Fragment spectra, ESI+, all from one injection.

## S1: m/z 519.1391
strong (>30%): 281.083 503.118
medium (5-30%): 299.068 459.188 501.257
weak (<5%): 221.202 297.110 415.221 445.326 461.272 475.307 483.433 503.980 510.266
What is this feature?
Reads as siloxane background ion. This scan alone may not settle the call. Estimated probability 0.93. Elutes at 11.1 min.

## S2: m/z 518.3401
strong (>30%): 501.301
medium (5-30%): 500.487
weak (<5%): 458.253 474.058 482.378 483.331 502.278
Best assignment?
Best ion formula, uncertain: C30H49NO4P+. This ion alone may not settle the call. Elutes at 11.3 min.

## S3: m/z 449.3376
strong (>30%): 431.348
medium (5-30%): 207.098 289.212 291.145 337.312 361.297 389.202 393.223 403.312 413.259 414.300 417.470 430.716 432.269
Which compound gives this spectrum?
Best ion formula, uncertain: C26H45N2O4+. This scan alone may not settle the call. Elutes at 11.4 min.

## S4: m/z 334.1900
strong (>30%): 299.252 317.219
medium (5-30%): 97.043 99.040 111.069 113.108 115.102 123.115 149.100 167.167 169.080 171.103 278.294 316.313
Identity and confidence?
Fragments with one fitting formula: 113.108 C6H13N2+. Formula: undetermined. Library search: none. Elutes at 11.5 min.

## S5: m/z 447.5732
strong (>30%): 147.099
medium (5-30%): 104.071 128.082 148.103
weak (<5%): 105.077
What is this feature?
Fragments with one fitting formula: 128.082 C5H10N3O+, 104.071 C4H10NO2+. Formula: undetermined. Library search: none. Elutes at 11.6 min.

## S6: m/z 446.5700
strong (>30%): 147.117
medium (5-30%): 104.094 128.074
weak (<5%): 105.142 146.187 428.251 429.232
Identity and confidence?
Reads as siloxane background ion. This scan alone may not settle the call. Estimated probability 0.93. Elutes at 11.6 min.

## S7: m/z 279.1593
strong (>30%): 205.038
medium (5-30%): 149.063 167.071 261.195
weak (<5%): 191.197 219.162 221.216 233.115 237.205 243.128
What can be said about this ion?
Composition C16H23O4+; not identified further. This scan alone may not settle the call. Much of the strong signal is not assigned to this ion. Elutes at 11.7 min.

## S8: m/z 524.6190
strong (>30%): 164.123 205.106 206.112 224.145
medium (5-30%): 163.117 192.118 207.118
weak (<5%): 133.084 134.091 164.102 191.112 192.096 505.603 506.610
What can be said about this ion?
Reads as inorganic or metal-containing ion. This scan alone may not settle the call. Estimated probability 0.78. Elutes at 11.8 min.

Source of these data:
MS platform: LTQ Velos ETD
Run type: pooled QC
Method: LC-MS/MS lipidomics, positive mode
Project: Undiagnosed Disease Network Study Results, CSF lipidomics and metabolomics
